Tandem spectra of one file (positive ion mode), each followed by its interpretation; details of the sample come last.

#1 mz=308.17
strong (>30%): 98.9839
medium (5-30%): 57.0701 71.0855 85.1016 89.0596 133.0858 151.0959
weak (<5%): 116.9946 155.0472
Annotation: Small ions: 133.0858 C6H13O3+, 89.0596 C4H9O2+, 85.1016 C6H13+, 71.0855 C5H11+, 57.0701 C4H9+. Formula: undetermined. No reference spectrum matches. It comes off at 3.8 min.

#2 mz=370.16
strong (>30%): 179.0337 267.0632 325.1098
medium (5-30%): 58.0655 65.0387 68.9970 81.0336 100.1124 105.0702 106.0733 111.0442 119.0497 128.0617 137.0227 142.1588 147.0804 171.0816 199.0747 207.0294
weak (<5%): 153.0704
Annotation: Small ions: 142.1588 C9H20N+, 111.0442 C6H7O2+, 105.0702 C8H9+, 100.1124 C6H14N+, 81.0336 C5H5O+, 65.0387 C5H5+, 58.0655 C3H8N+. Formula: undetermined. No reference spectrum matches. It comes off at 3.8 min.

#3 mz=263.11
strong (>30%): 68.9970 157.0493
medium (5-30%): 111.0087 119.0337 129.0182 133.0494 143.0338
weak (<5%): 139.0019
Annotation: Formula: undetermined. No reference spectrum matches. It comes off at 3.8 min.

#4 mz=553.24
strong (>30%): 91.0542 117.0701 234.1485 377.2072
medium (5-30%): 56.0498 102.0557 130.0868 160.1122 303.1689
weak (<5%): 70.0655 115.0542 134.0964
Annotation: Small ions: 160.1122 C11H14N+, 130.0868 C6H12NO2+, 117.0701 C9H9+, 91.0542 C7H7+, 56.0498 C3H6N+. Formula: undetermined. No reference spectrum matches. It comes off at 3.8 min.

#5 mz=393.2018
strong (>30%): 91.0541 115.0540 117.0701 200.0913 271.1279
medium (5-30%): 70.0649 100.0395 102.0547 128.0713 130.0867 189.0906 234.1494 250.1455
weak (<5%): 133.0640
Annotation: Small ions: 130.0867 C6H12NO2+, 117.0701 C9H9+, 115.0540 C9H7+, 102.0547 C4H8NO2+, 100.0395 C4H6NO2+, 91.0541 C7H7+, 70.0649 C4H8N+. Formula: undetermined. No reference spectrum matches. It comes off at 3.9 min.

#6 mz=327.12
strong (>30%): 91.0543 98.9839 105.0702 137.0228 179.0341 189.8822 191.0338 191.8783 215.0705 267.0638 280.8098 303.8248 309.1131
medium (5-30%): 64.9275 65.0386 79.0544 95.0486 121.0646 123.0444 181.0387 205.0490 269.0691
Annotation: Small ions: 123.0444 C7H7O2+, 121.0646 C8H9O+, 105.0702 C8H9+, 91.0543 C7H7+, 79.0544 C6H7+, 65.0386 C5H5+. Formula: undetermined. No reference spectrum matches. It comes off at 4.0 min.

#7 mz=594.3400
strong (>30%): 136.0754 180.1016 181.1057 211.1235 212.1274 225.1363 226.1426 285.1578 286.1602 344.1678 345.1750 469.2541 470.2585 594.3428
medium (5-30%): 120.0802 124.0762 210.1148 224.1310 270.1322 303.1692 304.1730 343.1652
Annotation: Small ions: 136.0754 C8H10NO+, 124.0762 C7H10NO+. Formula: undetermined. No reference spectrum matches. It comes off at 4.1 min.

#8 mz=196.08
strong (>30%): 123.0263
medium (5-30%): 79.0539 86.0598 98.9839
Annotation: Small ions: 86.0598 C4H8NO+, 79.0539 C6H7+. Formula: undetermined. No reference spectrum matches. It comes off at 4.1 min.

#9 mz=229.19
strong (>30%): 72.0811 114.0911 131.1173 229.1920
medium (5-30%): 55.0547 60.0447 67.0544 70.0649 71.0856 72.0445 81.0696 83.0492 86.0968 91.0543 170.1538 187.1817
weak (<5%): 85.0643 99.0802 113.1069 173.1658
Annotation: Small ions: 170.1538 C10H20NO+, 114.0911 C6H12NO+, 86.0968 C5H12N+, 83.0492 C5H7O+, 81.0696 C6H9+, 72.0811 C4H10N+, 72.0445 C3H6NO+, 71.0856 C5H11+, 70.0649 C4H8N+, 67.0544 C5H7+, 60.0447 C2H6NO+, 55.0547 C4H7+. Formula: undetermined. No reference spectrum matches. It comes off at 4.1 min.

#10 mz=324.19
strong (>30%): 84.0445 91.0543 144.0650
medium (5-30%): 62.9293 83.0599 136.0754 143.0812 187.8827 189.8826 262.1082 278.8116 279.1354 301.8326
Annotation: Small ions: 144.0650 C6H10NO3+, 143.0812 C6H11N2O2+, 136.0754 C8H10NO+, 91.0543 C7H7+, 84.0445 C4H6NO+, 83.0599 C4H7N2+. Formula: undetermined. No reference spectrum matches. It comes off at 4.1 min.

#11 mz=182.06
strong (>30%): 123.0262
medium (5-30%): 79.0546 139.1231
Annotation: Small ions: 79.0546 C6H7+. Formula: undetermined. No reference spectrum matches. It comes off at 4.2 min.

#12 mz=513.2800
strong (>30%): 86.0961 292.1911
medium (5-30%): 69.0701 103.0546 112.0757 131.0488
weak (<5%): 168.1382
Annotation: Small ions: 131.0488 C9H7O+, 112.0757 C6H10NO+, 103.0546 C8H7+, 86.0961 C5H12N+, 69.0701 C5H9+. Formula: undetermined. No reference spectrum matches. It comes off at 4.3 min.

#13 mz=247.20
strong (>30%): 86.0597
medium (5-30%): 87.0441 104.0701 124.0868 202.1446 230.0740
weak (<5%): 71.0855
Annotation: Small ions: 104.0701 C4H10NO2+, 87.0441 C4H7O2+, 86.0597 C4H8NO+. Formula: undetermined. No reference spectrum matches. It comes off at 4.3 min.

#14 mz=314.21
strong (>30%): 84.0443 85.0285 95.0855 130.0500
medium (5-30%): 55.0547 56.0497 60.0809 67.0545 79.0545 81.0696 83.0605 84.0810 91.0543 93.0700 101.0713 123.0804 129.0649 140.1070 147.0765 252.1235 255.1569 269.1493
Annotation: Small ions: 140.1070 C8H14NO+, 123.0804 C8H11O+, 101.0713 C4H9N2O+, 95.0855 C7H11+, 93.0700 C7H9+, 91.0543 C7H7+, 85.0285 C4H5O2+, 84.0810 C5H10N+, 84.0443 C4H6NO+, 83.0605 C4H7N2+, 81.0696 C6H9+, 79.0545 C6H7+, 67.0545 C5H7+, 60.0809 C3H10N+, 56.0497 C3H6N+, 55.0547 C4H7+. Formula: undetermined. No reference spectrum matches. It comes off at 4.4 min.

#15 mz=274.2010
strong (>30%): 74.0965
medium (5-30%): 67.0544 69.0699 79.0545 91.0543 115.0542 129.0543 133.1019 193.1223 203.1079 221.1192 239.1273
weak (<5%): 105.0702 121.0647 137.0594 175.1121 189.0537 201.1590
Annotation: Small ions: 129.0543 C6H9O3+, 74.0965 C4H12N+, 69.0699 C5H9+, 67.0544 C5H7+. Formula: undetermined. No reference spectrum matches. It comes off at 4.4 min.

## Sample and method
Organism or sample type: Homo sapiens
Mass spectrometer: Q Exactive
This injection: smoking: ExSmoker; material: urine; clinical group: resistant hypertension patients; extract: chloroform/methanol/water (1:3:1); method: pHILIC, Q Exactive, positive mode MS/MS
Study: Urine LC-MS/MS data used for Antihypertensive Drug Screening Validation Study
